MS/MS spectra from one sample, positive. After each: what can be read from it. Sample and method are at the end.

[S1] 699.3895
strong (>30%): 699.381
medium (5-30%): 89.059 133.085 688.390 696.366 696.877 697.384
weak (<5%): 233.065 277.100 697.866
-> Low-mass fragments fit 89.059 C4H9O2+. Elutes at 201 s.

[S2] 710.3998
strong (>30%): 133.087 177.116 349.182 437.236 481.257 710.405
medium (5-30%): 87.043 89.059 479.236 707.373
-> Low-mass fragments fit 133.087 C6H13O3+, 89.059 C4H9O2+. Elutes at 204 s.

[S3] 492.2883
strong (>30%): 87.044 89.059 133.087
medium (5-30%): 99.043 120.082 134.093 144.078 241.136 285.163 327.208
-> Low-mass fragments fit 120.082 C8H10N+, 89.059 C4H9O2+, 87.044 C4H7O2+. Elutes at 196 s.

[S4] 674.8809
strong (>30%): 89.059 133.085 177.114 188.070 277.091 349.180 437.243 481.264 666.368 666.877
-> Low-mass fragments fit 89.059 C4H9O2+. Elutes at 200 s.

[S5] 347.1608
strong (>30%): 226.075 241.097 [C14H13N2O2+] 255.115 [C15H15N2O2+] 283.107 [C16H15N2O3+] 301.121 [C16H17N2O4+]
medium (5-30%): 197.074 198.078 [C9H12NO4+] 213.098 240.092 302.117
-> Tentative composition C18H23N2O5+. Elutes at 196 s.

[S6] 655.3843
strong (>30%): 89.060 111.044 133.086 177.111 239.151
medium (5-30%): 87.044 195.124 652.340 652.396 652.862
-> Low-mass fragments fit 89.060 C4H9O2+, 87.044 C4H7O2+. Elutes at 200 s.

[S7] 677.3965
strong (>30%): 89.058 133.086 [C6H13O3+] 177.113 [C8H17O4+]
medium (5-30%): 87.044 [C4H7O2+] 90.060 195.118 [C15H15+] 283.176 [C12H27O7+] 331.177 [C16H27O7+] 419.223 674.864
-> Tentative composition C30H61O16+. Elutes at 202 s.

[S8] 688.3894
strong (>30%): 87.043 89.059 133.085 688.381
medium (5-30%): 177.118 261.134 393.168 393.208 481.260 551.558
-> Low-mass fragments fit 89.059 C4H9O2+, 87.043 C4H7O2+. Elutes at 202 s.

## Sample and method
Sample origin: Homo sapiens
Instrument: impact
Clinical group: healthy
Method: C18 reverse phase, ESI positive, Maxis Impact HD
Extract: ethanol-water (9:1)
Material: feces
Time: day 12
Dataset: Malawi Legume Study
